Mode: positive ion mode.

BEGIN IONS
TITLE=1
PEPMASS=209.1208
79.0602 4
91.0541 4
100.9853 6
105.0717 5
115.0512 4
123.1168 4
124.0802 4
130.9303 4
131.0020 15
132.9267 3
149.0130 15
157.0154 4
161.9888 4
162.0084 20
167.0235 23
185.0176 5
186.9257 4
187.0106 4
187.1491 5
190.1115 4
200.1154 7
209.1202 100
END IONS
No annotation. Elutes at 5.8 min.

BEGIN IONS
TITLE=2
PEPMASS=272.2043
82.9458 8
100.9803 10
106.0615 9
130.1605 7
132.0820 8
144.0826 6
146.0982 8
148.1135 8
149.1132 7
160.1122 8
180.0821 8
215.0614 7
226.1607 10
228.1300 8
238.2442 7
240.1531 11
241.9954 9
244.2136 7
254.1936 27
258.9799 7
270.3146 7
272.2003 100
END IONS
Mass differences fit H2O to 254.1936, C2H6O to 226.1607. Elutes at 6.2 min.

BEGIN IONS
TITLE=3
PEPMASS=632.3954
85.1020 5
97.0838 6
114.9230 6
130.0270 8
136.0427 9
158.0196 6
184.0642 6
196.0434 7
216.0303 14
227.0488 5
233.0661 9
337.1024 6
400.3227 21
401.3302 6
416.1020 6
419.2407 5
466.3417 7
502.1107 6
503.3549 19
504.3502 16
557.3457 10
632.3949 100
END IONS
Ion C31H58N3O8S+, likely [M+H]+ of C31H57N3O8S; structure open. Class: Carboxylic acids and derivatives. A better scan would help confirm this. Elutes at 6.0 min.
Assigned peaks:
  632.3949 C31H58N3O8S+ (precursor)
  504.3502 C30H50NO3S+ loss of CH8N2O5
  466.3417 C29H44N3O2+ loss of C2H14O6S
  419.2407 C19H35N2O8+
  401.3302 C26H43NO2+•
  400.3227 C26H42NO2+
  233.0661 C9H13O7+
  196.0434 C9H10NO2S+
  184.0642 C5H14NO4S+
  158.0196 C4H4N3O4+
  136.0427 C4H10NO2S+
  85.1020 C6H13+
Ranked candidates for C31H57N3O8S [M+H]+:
  0.18 CCCCCCCCCCCCCCCCCCOC(=O)CCSCC(NC(=O)CCC(N)C(=O)O)C(=O)NCC(=O)O (in silico)
  0.82 other

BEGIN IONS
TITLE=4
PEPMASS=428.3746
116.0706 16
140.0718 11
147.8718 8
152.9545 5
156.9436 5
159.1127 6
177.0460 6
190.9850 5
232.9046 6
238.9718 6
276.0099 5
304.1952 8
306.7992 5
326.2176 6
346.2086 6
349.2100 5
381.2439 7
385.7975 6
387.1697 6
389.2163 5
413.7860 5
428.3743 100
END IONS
The ion is C25H50NO4+. Elutes at 6.1 min.

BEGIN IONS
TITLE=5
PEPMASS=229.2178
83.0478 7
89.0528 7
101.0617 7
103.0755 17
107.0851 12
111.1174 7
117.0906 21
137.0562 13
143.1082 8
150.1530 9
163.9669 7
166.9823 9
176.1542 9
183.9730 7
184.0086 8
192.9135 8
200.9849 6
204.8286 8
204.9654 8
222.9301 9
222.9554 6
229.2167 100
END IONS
Best ion formula, uncertain: C14H29O2+. A better scan would help confirm this. Elutes at 6.0 min.

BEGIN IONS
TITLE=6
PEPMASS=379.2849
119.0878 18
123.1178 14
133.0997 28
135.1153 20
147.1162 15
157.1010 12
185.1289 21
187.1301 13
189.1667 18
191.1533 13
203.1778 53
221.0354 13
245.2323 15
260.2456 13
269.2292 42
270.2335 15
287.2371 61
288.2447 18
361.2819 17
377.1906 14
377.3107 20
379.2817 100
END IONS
By mass alone: 157.1010 C12H13+, 123.1178 C9H15+. Elutes at 5.8 min.

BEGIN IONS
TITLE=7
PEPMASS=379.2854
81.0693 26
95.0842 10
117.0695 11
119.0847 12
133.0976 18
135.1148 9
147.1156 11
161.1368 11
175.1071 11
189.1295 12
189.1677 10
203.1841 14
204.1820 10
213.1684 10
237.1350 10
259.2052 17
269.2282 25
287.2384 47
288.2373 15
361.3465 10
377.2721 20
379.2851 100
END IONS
Best ion formula, uncertain: C23H39O4+. A better scan would help confirm this. Elutes at 5.8 min.

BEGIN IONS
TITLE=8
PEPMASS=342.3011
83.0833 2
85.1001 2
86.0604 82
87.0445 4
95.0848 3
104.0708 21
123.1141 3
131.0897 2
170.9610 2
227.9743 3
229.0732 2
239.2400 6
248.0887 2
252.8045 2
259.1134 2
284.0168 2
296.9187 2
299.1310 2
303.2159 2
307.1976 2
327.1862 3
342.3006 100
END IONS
The ion is C20H40NO3+. A better scan would help confirm this. Elutes at 5.8 min.
Assigned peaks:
  342.3006 C20H40NO3+ (precursor)
  104.0708 C4H10NO2+
  87.0445 C4H7O2+
  86.0604 C4H8NO+

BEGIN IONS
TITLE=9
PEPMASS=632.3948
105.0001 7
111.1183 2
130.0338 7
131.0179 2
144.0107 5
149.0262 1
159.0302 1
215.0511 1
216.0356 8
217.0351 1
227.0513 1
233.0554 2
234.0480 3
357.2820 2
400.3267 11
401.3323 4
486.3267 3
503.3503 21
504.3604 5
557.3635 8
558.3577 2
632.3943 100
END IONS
Ion C31H58N3O8S+, likely [M+H]+ of C31H57N3O8S; structure open. Class: Carboxylic acids and derivatives. Elutes at 5.9 min.
Assigned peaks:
  632.3943 C31H58N3O8S+ (precursor)
  558.3577 C28H52N3O6S+ loss of C3H6O2
  557.3635 C29H53N2O6S+ loss of C2H5NO2
  486.3267 C26H48NO5S+ loss of C5H10N2O3
  400.3267 C23H46NO2S+
  357.2820 C21H41O2S+
  234.0480 C7H10N2O7+•
  233.0554 C11H9N2O4+
  227.0513 C5H11N2O8+
  217.0351 C8H9O7+
  216.0356 C11H8N2OS+•
  215.0511 C4H11N2O8+
  144.0107 C5H6NO2S+
  105.0001 C3H5O2S+
Ranked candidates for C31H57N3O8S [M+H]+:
  0.22 CCCCCCCCCCCCCCCCCCOC(=O)CCSCC(NC(=O)CCC(N)C(=O)O)C(=O)NCC(=O)O (in silico)
  0.78 other

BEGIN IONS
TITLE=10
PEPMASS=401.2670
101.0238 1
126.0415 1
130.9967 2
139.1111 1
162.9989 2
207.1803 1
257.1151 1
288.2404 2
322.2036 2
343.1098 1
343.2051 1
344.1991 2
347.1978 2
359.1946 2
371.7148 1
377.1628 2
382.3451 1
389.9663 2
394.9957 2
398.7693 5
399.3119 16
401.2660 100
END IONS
The ion is C23H38NaO4+. This ion alone may not settle the call. Elutes at 5.8 min.

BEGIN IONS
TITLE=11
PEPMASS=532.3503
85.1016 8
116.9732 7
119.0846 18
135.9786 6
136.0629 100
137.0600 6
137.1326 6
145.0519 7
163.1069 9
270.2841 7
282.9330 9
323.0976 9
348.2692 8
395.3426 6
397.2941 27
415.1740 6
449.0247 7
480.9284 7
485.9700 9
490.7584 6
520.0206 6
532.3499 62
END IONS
By mass alone: 137.1326 C10H17+, 85.1016 C6H13+. Elutes at 6.1 min.

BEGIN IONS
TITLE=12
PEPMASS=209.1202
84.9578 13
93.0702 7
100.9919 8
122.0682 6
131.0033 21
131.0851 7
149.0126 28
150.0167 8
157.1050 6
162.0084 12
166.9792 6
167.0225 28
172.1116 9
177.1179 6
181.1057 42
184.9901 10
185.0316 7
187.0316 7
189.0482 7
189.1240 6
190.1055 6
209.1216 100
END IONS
Not annotated. Elutes at 5.8 min.

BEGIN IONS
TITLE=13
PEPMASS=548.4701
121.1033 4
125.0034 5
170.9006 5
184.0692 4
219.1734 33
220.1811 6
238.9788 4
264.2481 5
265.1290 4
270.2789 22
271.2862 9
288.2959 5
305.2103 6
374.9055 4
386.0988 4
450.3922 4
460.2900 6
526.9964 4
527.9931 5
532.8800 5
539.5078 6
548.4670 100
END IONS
No annotation. Elutes at 6.1 min.

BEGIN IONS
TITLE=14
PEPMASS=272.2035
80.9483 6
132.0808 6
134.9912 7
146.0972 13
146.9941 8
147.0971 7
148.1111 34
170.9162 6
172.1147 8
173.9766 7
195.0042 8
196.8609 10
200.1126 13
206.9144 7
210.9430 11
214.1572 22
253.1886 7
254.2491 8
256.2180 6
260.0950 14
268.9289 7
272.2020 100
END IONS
By mass alone: 146.0972 C10H12N+. Elutes at 6.2 min.

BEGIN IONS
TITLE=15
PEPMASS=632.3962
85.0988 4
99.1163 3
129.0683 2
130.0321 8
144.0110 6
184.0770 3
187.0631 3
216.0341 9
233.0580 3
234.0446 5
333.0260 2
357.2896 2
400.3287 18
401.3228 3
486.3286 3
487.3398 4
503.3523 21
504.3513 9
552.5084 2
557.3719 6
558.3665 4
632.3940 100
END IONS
Ion C31H58N3O8S+, likely [M+H]+ of C31H57N3O8S; structure open. Class: Carboxylic acids and derivatives. A better scan would help confirm this. Elutes at 5.9 min.
Assigned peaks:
  632.3940 C31H58N3O8S+ (precursor)
  503.3523 C26H51N2O5S+ loss of C5H7NO3
  487.3398 C25H47N2O7+ loss of C6H11NOS
  357.2896 C23H37N2O+
  234.0446 C8H12NO5S+
  187.0631 C11H9NO2+•
  184.0770 C12H10NO+
  144.0110 C5H6NO2S+
  130.0321 C5H8NOS+
  99.1163 C7H15+
Ranked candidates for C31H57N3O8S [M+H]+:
  0.18 CCCCCCCCCCCCCCCCCCOC(=O)CCSCC(NC(=O)CCC(N)C(=O)O)C(=O)NCC(=O)O (in silico)
  0.82 other

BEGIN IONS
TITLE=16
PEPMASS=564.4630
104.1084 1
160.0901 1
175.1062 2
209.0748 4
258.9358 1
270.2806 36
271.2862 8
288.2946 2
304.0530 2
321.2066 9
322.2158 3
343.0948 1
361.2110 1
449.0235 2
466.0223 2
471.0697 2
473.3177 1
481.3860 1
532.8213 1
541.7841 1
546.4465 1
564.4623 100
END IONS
Formula candidates: C34H62NO5+, score 0.53. Assuming C34H62NO5+: peaks explained: 321.2066 C19H29O4+, 270.2806 C17H36NO+. Elutes at 5.9 min.

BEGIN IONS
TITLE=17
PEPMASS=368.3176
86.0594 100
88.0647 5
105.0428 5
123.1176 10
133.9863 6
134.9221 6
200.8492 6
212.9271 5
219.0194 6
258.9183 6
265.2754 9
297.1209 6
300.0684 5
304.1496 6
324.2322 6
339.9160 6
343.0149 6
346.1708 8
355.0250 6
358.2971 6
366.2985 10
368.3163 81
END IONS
Ion C22H42NO3+, likely [M+H]+ of C22H41NO3; structure open. Elutes at 6.1 min.
Assigned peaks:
  368.3163 C22H42NO3+ (precursor)
  123.1176 C9H15+
  86.0594 C4H8NO+

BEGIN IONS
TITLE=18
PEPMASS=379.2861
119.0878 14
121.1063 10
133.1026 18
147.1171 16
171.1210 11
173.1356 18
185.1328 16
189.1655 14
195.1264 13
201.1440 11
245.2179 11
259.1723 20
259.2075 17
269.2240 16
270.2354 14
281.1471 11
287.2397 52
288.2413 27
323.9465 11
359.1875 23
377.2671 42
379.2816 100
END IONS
By mass alone: 147.1171 C11H15+. Elutes at 5.9 min.

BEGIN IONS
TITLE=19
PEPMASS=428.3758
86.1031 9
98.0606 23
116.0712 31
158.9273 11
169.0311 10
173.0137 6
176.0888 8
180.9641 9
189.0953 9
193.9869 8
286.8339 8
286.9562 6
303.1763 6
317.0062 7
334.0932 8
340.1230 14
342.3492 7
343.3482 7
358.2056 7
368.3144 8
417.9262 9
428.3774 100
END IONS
By mass alone: 116.0712 C5H10NO2+, 98.0606 C5H8NO+. Elutes at 6.1 min.

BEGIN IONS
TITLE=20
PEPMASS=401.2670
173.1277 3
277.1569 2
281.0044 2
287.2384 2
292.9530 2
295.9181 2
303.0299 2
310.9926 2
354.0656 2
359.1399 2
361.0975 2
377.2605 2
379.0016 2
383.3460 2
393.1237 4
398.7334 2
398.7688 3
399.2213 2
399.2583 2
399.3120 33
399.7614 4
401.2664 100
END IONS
The ion is C23H38NaO4+. This ion alone may not settle the call. Elutes at 5.9 min.

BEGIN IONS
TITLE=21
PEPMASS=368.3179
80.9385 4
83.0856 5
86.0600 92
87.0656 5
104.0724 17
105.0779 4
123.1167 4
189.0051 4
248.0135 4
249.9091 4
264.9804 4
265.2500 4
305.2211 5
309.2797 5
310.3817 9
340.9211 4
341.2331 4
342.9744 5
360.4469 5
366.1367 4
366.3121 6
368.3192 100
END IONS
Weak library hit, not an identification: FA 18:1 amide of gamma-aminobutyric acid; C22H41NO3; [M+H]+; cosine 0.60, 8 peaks. Formula candidates: C22H42NO3+, score 0.25. By mass alone: 86.0600 C4H8NO+, 83.0856 C6H11+. Elutes at 6.1 min.

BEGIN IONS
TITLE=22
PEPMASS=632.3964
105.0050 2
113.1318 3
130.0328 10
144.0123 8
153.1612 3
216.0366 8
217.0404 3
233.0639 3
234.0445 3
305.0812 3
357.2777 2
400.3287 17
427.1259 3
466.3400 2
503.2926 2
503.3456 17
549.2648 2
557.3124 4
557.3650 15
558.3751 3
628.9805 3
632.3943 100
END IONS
Ion C31H58N3O8S+, likely [M+H]+ of C31H57N3O8S; structure open. Class: Carboxylic acids and derivatives. A better scan would help confirm this. Elutes at 5.9 min.
Assigned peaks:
  632.3943 C31H58N3O8S+ (precursor)
  558.3751 C28H52N3O8+ loss of C3H6S
  557.3650 C29H53N2O6S+ loss of C2H5NO2
  557.3124 C29H49O8S+ loss of C2H9N3
  466.3400 C23H48NO8+ loss of C8H10N2S
  357.2777 C24H37O2+
  234.0445 C8H12NO5S+
  233.0639 C13H13O2S+
  216.0366 C11H8N2OS+•
  144.0123 C5H6NO2S+
  130.0328 C5H8NOS+
  113.1318 C8H17+
Ranked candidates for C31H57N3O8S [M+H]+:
  0.18 CCCCCCCCCCCCCCCCCCOC(=O)CCSCC(NC(=O)CCC(N)C(=O)O)C(=O)NCC(=O)O (in silico)
  0.82 other

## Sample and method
Organism or sample type: Mus musculus
MS platform: Bruker impact HD (Q-TOF)
Preparation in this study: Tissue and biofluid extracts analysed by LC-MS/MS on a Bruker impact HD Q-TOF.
Sample: material: maternal brain; time: embryonic day 17.5; treatment: saline (vehicle control)
Dataset: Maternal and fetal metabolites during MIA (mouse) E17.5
Tags: Microbiome, pregnancy, fetomaternal
MassIVE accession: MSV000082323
